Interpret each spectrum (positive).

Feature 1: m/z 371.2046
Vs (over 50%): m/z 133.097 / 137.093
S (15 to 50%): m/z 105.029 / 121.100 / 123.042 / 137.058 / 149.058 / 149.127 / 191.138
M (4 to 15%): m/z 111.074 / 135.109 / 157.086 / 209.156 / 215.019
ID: Composition C19H31O7+; not identified further. Much of the strong signal is not assigned to this ion. Retention 3.7 min.

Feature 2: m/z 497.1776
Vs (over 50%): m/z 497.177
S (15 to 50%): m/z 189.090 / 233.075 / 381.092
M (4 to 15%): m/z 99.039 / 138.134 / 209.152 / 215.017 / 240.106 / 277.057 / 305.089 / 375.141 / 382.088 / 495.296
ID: Ion formula probably C25H30NaO9+. This scan alone may not settle the call. Retention 5.9 min.

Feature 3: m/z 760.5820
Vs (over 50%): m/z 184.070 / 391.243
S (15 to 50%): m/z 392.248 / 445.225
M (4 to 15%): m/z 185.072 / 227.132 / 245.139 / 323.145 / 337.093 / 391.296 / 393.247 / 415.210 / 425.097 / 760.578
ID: Composition C42H83NO8P+; not identified further. Retention 6.7 min.

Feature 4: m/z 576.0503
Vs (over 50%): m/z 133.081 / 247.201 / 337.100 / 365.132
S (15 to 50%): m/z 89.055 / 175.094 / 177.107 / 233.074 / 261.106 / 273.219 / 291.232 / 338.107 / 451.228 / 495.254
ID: Not annotated. Retention 6.8 min.

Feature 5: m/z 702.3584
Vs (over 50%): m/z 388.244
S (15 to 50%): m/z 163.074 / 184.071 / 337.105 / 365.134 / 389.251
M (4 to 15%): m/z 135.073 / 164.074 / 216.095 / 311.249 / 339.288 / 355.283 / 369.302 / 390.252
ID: No confident match or formula. Retention 8.0 min.

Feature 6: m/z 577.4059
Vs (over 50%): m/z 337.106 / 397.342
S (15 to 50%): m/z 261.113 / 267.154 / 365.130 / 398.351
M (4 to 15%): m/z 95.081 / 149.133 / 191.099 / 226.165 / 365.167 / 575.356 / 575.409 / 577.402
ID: Ion formula probably C34H57O7+. This scan alone may not settle the call. Much of the strong signal is not assigned to this ion. Retention 8.1 min.

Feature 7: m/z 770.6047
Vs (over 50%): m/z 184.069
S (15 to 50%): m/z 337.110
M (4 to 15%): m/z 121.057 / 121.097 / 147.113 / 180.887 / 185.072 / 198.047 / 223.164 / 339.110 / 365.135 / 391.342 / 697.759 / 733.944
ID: Ion formula probably C44H85NO7P+. Retention 8.1 min.

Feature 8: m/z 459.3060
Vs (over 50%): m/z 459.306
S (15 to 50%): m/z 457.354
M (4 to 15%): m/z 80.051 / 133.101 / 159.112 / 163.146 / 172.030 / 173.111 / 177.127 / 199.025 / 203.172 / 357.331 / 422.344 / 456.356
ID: Low-mass fragments fit 133.101 C10H13+. Retention 8.5 min.

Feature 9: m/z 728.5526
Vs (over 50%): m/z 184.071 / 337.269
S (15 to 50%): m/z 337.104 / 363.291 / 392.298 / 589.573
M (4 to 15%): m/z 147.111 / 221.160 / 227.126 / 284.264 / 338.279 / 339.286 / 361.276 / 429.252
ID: Ion formula probably C41H79NO7P+. This scan alone may not settle the call. Retention 8.6 min.

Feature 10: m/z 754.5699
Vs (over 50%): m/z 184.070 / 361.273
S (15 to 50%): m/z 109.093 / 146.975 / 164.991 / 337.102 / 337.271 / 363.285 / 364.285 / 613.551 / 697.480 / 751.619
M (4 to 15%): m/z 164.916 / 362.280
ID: Ion formula probably C43H81NO7P+. Retention 8.6 min.

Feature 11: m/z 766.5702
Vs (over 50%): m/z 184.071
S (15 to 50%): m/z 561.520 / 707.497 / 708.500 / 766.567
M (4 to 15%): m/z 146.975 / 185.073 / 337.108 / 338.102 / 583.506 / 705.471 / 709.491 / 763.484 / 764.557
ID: Composition C44H81NO7P+; not identified further. Retention 8.9 min.

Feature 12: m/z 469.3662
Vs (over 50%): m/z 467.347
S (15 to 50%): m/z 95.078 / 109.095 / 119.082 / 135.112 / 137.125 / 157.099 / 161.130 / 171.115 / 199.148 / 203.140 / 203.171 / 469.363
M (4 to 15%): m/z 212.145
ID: Ion formula probably C31H49O3+. This scan alone may not settle the call. Much of the strong signal is not assigned to this ion. Retention 9.0 min.

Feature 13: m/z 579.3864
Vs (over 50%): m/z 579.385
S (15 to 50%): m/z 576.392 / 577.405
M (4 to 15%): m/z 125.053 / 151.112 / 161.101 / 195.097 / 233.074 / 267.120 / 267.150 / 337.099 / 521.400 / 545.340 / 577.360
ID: Low-mass fragments fit 151.112 C10H15O+. Retention 9.0 min.

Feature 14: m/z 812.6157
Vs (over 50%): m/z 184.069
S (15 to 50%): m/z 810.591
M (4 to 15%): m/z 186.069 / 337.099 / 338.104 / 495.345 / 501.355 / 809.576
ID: Ion formula probably C46H87NO8P+. Retention 9.2 min.

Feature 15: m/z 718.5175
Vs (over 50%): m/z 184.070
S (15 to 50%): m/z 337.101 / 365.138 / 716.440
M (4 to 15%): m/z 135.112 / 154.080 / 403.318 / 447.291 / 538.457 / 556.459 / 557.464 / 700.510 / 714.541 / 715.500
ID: Precursor loses C6H12O6 to 538.457. Low-mass fragments fit 135.112 C5H15N2O2+. Retention 9.2 min.

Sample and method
Sample origin: Homo sapiens
Acquired on: maXis
Study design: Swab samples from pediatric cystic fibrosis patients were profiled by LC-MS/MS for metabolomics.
Method: maXis LC-MS/MS
Clinical group: pediatric cystic fibrosis
Project: Pediatric CF samples
